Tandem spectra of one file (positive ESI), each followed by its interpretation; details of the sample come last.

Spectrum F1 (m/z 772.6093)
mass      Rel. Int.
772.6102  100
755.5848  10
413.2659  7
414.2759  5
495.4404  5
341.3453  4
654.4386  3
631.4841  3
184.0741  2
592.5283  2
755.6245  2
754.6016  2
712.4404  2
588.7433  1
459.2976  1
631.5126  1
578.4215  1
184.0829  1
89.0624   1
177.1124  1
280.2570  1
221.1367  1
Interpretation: Precursor loses NH3 to 755.5848, H2O to 754.6016. It comes off at 4.2 min.

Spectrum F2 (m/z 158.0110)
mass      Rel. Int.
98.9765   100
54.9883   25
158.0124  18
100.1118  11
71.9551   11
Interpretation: Likely inorganic or metal-containing ion. Confidence 0.80. It comes off at 4.2 min.

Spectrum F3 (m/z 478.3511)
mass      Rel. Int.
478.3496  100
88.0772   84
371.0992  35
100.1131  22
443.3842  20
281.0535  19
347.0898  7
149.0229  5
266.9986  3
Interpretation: Best ion formula, uncertain: C28H48NO5+. This scan alone may not settle the call. It comes off at 4.2 min.

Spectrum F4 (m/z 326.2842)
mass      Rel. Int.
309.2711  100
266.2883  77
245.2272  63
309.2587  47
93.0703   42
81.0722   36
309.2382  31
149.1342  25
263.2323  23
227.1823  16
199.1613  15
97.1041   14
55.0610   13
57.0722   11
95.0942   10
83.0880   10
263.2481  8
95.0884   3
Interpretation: Precursor loses NH3 to 309.2587. By mass alone: 93.0703 C7H9+. It comes off at 4.8 min.

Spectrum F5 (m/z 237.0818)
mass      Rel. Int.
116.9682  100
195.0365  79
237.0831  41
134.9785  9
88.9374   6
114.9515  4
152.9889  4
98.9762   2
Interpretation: Likely calcium adduct ion: CaC8H21O3S+. Confidence 0.93. It comes off at 4.5 min.

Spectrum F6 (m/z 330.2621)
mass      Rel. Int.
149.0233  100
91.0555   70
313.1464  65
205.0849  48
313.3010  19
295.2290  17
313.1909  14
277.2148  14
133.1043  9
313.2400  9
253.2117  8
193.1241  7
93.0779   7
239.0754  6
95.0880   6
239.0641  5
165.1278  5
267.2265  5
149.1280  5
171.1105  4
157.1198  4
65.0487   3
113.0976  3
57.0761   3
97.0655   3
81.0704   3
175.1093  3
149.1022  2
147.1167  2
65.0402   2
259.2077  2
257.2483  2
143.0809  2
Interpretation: Best ion formula, uncertain: C18H36NO4+. This spectrum alone may not be enough to confirm it. It comes off at 4.3 min.

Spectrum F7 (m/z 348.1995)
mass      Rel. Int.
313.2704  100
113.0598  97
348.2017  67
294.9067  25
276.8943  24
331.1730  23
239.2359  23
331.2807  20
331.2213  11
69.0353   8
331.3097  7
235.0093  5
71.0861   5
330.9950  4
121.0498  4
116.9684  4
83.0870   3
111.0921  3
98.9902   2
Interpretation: Composition C16H30NO7+; not identified further. It comes off at 4.4 min.

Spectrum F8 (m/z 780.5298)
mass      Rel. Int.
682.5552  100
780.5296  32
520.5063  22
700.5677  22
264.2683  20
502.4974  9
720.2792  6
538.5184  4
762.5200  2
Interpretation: Composition C40H78NO11S+; not identified further. It comes off at 5.0 min.

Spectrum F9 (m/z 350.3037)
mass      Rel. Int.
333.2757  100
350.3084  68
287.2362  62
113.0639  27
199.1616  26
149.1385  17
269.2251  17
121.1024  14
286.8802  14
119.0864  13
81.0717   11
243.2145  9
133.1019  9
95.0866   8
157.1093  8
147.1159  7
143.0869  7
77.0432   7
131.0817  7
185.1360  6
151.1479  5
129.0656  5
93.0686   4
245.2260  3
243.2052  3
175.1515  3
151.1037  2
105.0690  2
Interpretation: By mass alone: 133.1019 C10H13+, 119.0864 C9H11+, 95.0866 C7H11+. It comes off at 4.6 min.

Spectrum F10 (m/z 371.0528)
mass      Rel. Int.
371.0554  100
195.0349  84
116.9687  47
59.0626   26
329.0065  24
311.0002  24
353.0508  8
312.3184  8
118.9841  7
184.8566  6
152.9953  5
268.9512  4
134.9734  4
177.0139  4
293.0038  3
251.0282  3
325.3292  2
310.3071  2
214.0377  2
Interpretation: Likely metal adduct ion. Confidence 0.78. It comes off at 4.5 min.

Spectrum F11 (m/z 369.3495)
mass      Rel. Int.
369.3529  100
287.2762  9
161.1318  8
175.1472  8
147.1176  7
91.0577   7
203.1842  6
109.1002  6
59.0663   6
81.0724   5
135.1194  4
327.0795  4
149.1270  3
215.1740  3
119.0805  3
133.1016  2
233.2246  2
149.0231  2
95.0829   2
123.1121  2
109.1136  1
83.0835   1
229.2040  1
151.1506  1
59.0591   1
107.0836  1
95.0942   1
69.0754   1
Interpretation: Composition C27H45+; not identified further. It comes off at 4.1 min.

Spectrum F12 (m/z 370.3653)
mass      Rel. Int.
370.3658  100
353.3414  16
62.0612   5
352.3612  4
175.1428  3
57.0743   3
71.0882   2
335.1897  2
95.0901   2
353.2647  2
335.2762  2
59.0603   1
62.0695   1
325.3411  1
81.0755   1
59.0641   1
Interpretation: Composition C23H48NO2+; not identified further. It comes off at 4.8 min.

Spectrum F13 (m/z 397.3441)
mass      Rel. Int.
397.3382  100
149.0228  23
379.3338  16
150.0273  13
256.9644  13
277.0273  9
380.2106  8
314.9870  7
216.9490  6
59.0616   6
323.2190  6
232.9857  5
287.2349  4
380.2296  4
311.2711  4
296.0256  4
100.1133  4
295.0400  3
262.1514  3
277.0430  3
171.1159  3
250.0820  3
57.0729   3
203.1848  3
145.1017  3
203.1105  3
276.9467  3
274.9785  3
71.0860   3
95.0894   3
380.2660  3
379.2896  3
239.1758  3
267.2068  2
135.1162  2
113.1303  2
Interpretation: Precursor loses H2O to 379.3338. By mass alone: 145.1017 C11H13+, 135.1162 C10H15+, 71.0860 C5H11+. It comes off at 4.4 min.

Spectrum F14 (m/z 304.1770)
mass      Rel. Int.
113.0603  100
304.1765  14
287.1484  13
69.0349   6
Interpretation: Best ion formula, uncertain: C14H26NO6+. Confidence 0.74. It comes off at 5.1 min.
Peak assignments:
m/z 113.0603 C6H9O2+ (C8H17NO4 lost)
m/z 287.1484 C14H23O6+ (NH3 lost)
m/z 304.1765 precursor

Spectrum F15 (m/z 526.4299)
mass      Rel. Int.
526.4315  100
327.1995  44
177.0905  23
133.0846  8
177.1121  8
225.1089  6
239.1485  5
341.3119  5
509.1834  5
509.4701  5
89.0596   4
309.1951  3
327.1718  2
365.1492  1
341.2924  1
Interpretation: Likely formula C27H56O8 ([M+NH4]+, ion C27H60NO8+). This scan alone may not settle the call. Confidence 0.81. It comes off at 4.3 min.
Peak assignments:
m/z 177.0905 C11H13O2+
m/z 239.1485 C10H23O6+
m/z 327.1995 C14H31O8+ (C13H29N lost)
m/z 526.4315 precursor

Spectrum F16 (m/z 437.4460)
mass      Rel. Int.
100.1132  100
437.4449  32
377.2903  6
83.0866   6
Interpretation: Best ion formula, uncertain: C28H57N2O+. This scan alone may not settle the call. It comes off at 4.6 min.

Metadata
Organism or sample type: Mus musculus
Treatment: control diet
Strain: BKS (C57BLKS/J)
Method: QTOF positive mode
Material: sciatic nerve
Genotype: db/+ heterozygote
Time: 36 weeks of age
Project: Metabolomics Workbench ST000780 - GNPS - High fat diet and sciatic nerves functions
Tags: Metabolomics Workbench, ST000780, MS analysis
